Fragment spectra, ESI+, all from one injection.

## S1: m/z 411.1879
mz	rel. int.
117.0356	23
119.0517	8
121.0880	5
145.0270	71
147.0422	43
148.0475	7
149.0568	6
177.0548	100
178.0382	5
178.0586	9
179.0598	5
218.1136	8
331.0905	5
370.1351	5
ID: Ion formula probably C23H27N2O5+. This scan alone may not settle the call. Elutes at 261 s.

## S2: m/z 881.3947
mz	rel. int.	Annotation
146.0606	8	C9H8NO+
177.0540	84	C10H9O3+
263.1384	9	C14H19N2O3+
265.1521	54
266.1557	32
291.1320	9	C15H19N2O4+
374.2081	8
441.2003	100	C24H29N2O6+
442.2030	23
463.1805	46
464.1791	23	C25H26N3O6+
618.3232	60
619.3225	43
620.3267	11
ID: The ion is C48H57N4O12+. This scan alone may not settle the call. Elutes at 263 s.

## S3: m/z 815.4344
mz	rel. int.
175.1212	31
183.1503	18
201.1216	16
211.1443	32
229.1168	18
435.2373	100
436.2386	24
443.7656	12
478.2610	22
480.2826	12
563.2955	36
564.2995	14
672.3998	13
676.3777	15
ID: Unassigned. Elutes at 267 s.

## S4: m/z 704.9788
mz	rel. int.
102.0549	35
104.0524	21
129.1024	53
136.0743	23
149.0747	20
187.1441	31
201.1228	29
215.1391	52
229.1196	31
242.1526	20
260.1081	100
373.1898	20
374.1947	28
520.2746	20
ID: Low-mass fragments fit 129.1024 C6H13N2O+, 102.0549 C4H8NO2+. Elutes at 267 s.

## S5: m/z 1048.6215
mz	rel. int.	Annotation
462.2708	44
463.2670	17
480.2734	40
481.2788	23
498.2907	56
499.3015	17
516.3005	73
517.2988	17
533.3281	67
534.3367	19
538.2834	16
1031.5972	100
1032.6005	59	C52H92N2O14S2+•
1033.5898	29	C51H91N3O14S2+•
ID: Ion formula probably C52H94N3O14S2+. Another ion of the same compound would help confirm this. Elutes at 279 s.

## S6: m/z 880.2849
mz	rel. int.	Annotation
86.0967	6
169.0521	4
177.0265	4
177.0548	42	C10H9O3+
178.0640	6	C13H8N+
229.0664	6
271.0867	5
289.0918	17	C12H17O8+
303.0897	4	C9H19O11+
345.0938	17
346.0961	8
557.1663	100	C28H29O12+
558.1689	18
676.3902	4
ID: [M+NH4]+ of C40H46O21; a weak lead is COc1cc(C=CC(=O)OCC2OC(COC(C)=O)(OC3OC(COC(C)=O)C(OC(C)=O)C(O)C3OC(C)=O)C(OC(=O)C=Cc3ccc(O)c(OC)c3)C2O)ccc1O or something close to it. Class: Carboxylic acids and derivatives. Elutes at 317 s.
Possible structures for C40H46O21 [M+NH4]+ (probability): COc1cc(C=CC(=O)OCC2OC(COC(C)=O)(OC3OC(COC(C)=O)C(OC(C)=O)C(O)C3OC(C)=O)C(OC(=O)C=Cc3ccc(O)c(OC)c3)C2O)ccc1O, p=52%; COc1cc(C=CC(=O)OCC2OC(COC(C)=O)(OC3OC(COC(C)=O)C(O)C(OC(C)=O)C3OC(C)=O)C(OC(=O)C=Cc3ccc(O)c(OC)c3)C2O)ccc1O, p=17%; COc1cc(C=CC(=O)OCC2OC(COC(C)=O)(OC3OC(COC(C)=O)C(OC(C)=O)C(OC(C)=O)C3O)C(OC(=O)C=Cc3ccc(O)c(OC)c3)C2O)ccc1O, p=16%; not listed, p=15%

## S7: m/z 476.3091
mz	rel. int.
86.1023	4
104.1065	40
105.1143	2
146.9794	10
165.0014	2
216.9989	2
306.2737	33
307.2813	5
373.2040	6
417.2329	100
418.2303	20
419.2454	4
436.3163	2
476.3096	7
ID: The ion is C22H48NNaO6P+. This scan alone may not settle the call. Elutes at 371 s.

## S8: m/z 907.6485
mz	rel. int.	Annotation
86.0974	4
104.1068	18	C5H14NO+
136.0779	7
184.0836	2
261.1453	2
452.3256	8
453.3217	3
454.2199	3
454.3388	100
455.3398	23
456.3406	4
468.3638	3
476.3339	4
850.5153	3
ID: Ion formula probably C44H97N2O12P2+. This scan alone may not settle the call. Elutes at 373 s.

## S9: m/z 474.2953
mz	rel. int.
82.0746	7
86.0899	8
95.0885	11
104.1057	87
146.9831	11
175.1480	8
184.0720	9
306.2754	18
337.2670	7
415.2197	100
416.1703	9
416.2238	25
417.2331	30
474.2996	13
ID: The ion is C22H46NNaO6P+. This scan alone may not settle the call. Elutes at 376 s.

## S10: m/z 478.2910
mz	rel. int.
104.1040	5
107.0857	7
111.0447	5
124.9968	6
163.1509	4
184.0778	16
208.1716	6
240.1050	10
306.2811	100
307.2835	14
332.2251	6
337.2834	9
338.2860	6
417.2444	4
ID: The ion is C23H45NO7P+. This scan alone may not settle the call. Elutes at 378 s.

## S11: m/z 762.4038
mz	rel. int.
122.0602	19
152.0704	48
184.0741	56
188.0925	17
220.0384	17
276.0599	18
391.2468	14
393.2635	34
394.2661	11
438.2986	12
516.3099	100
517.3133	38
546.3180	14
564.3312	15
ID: Losses from the precursor: C12H20O10 to 438.2986. Low-mass fragments fit 152.0704 C8H10NO2+, 122.0602 C7H8NO+. Elutes at 380 s.

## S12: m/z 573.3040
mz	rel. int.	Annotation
81.0723	3
95.0863	4
98.9840	9	H4O4P+
109.0272	3
109.0997	5
123.1184	3
155.0103	19	C3H8O5P+
173.0181	3
239.2425	6
261.0416	5
313.2740	100	C19H37O3+
314.2799	30
315.2770	4
335.0723	3
ID: Likely the lipid LPI 16:0 (C25H49O12P, [M+H]+). Elutes at 385 s.

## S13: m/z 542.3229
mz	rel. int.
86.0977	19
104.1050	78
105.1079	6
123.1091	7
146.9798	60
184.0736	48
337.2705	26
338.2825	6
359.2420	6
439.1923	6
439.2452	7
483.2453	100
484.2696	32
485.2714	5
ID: C26H50NNaO7P+; most likely C26H50NO7P as [M+Na]+. No structure assigned. Elutes at 385 s.

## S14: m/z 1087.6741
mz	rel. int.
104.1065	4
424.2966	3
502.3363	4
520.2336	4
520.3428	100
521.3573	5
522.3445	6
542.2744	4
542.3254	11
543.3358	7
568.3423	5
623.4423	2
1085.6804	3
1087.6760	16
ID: Ion formula probably C56H101N2O14P2+. This scan alone may not settle the call. Much of the strong signal is not assigned to this ion. Elutes at 388 s.

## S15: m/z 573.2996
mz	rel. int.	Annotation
95.0841	4
97.0990	3
98.9845	9	H4O4P+
155.0100	11	C3H8O5P+
173.0201	5	C3H10O6P+
184.0685	3
239.2367	5	C16H31O+
240.2413	3
257.2416	3
261.0390	4	C13H9O6+
313.2735	100	C19H37O3+
314.2744	31
315.2787	3
ID: Likely the lipid LPI 16:0 (C25H49O12P, [M+H]+). Elutes at 389 s.

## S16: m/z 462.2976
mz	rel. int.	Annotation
95.0815	11
98.9854	6
135.1173	5	C10H15+
149.1339	6
155.0100	16	C3H8O5P+
166.1607	5
178.1662	10
193.1682	6
290.2382	7
290.2843	100	C20H36N+
291.2848	28
308.2953	48	C20H38NO+
309.2970	13
388.2569	7
ID: Likely the lipid LPE O-18:3 (C23H44NO6P, [M+H]+). This scan alone may not settle the call. Elutes at 391 s.

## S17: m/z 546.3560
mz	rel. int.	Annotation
104.1056	22
109.0908	5
124.9991	19	C2H6O4P+
136.9278	6
146.9832	5	C4H4O4P+
184.0731	100	C5H15NO4P+
185.0726	7
203.1790	9	C15H23+
213.1144	5
228.9775	6
313.2728	7	C19H37O3+
348.2948	5
429.2340	6
455.1757	7
ID: C28H53NO7P+; most likely C28H52NO7P as [M+H]+. No structure assigned. Class: Glycerophospholipids. Elutes at 397 s.

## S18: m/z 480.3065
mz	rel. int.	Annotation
93.0684	8
95.0847	8	C7H11+
109.0995	13
121.0997	18
125.0959	8	C8H13O+
135.1148	12
149.1309	15
181.0235	8
184.0718	25	C5H15NO4P+
265.2458	13
308.2932	38	C20H38NO+
309.2986	14
339.2881	100	C21H39O3+
340.2951	34
ID: The ion is C23H47NO7P+. Class: Glycerophospholipids. This scan alone may not settle the call. Elutes at 398 s.

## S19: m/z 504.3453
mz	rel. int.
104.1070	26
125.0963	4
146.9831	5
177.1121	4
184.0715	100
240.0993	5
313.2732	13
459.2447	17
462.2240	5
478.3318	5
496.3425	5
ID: C26H51NO6P+; most likely C26H50NO6P as [M+H]+. No structure assigned. Elutes at 400 s.

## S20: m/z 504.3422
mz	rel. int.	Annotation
86.0952	2
104.1067	40	C5H14NO+
146.9822	18	C2H5NaO4P+
176.9903	2
184.0737	4
313.2688	2
401.2513	3
443.2580	3
445.2703	100	C21H43NaO6P+
446.2747	25
447.2800	4
504.3383	8	precursor
ID: Tentatively the lipid LPC O-16:0 (C24H52NO6P, [M+Na]+). Elutes at 411 s.

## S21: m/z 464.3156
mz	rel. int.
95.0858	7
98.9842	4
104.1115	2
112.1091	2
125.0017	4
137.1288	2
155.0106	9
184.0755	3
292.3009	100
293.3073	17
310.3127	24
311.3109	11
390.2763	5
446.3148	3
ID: The ion is C23H47NO6P+. This scan alone may not settle the call. Elutes at 416 s.

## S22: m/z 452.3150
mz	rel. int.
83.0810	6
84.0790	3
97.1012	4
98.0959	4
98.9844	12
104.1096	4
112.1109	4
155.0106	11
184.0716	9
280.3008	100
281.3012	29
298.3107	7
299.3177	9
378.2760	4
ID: The ion is C22H47NO6P+. Elutes at 424 s.

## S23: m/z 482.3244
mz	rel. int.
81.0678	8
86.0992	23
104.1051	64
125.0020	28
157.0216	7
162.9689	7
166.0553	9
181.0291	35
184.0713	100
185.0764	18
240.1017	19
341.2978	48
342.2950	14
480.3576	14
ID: Ion formula probably C23H49NO7P+. Another ion of the same compound would help confirm this. Elutes at 436 s.

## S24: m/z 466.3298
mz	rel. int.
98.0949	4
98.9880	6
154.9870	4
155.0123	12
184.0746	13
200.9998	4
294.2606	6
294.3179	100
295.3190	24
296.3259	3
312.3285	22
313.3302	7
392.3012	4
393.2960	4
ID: The ion is C23H49NO6P+. This scan alone may not settle the call. Elutes at 444 s.

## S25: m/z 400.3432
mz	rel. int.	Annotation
85.0282	100	C4H5O2+
118.9960	5
128.9723	6
144.1014	26	C7H14NO2+
157.0071	5
169.0482	5
189.0369	4
240.2350	7
283.2679	6
311.1805	9
313.9066	5
319.1906	9
337.2109	7
400.3484	21
ID: The ion is C23H46NO4+. This scan alone may not settle the call. Elutes at 455 s.

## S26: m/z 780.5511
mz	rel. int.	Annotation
146.9812	28	C2H5NaO4P+
184.0746	100	C12H10NO+
185.0737	5
206.0556	4
333.2572	4
350.1713	4
575.4964	7
597.4919	15
598.4838	9
599.5001	5
721.4671	14
722.4785	11
723.4915	3
780.5436	13	precursor
ID: Ion formula probably C42H80NNaO8P+. Class: Glycerophospholipids. Elutes at 456 s.

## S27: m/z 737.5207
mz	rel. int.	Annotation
184.0723	100	C5H15NO4P+
185.0764	23
245.2285	9
263.2380	17
337.2648	12
377.2682	16	C23H37O4+
378.2652	31
379.2669	31
380.2729	7
383.2501	11
413.1984	7
480.2643	16	C26H41O6P+•
480.3459	7
735.5711	9
ID: Tentatively the lipid SM 36:6;O3 (C41H73N2O7P, [M+H]+). This scan alone may not settle the call. Elutes at 465 s.

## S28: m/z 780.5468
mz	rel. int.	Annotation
146.9821	63	C2H5NaO4P+
147.9847	5
184.0736	100
427.2857	5
575.4640	5
575.5061	15	C40H65NO+•
576.4973	4
597.4835	21
598.4908	8	C33H70NNaO4P+
721.4372	10
721.4849	15
722.4341	6
722.5081	10
780.5513	22	precursor
ID: Ion formula probably C42H80NNaO8P+. Class: Glycerophospholipids. Elutes at 475 s.

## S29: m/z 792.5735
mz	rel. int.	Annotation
86.0943	7
135.1177	5
184.0732	100	C5H15NO4P+
185.0763	14
186.0699	5
216.0644	12	C12H10NO3+
265.2503	8
318.0804	6
356.3221	5
494.7357	6
513.7783	4
750.5004	4
ID: Likely the lipid PC 34:1;O2 (C42H82NO10P, [M+H]+). Elutes at 526 s.

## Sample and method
Sample origin: Mus musculus
Acquired on: maXis
Preparation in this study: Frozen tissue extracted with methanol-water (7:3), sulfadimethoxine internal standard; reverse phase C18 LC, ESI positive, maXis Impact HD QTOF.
Extract: methanol-water (7:3)
Method: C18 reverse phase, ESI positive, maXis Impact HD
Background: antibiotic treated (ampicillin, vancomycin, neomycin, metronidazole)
Material: stomach
Health: healthy
Treatment: gavage of Glycocholic acid
Data set: Antibiotic Mice All Tissue
Keywords: Antibiotics, Bile Acids, Mice tissue
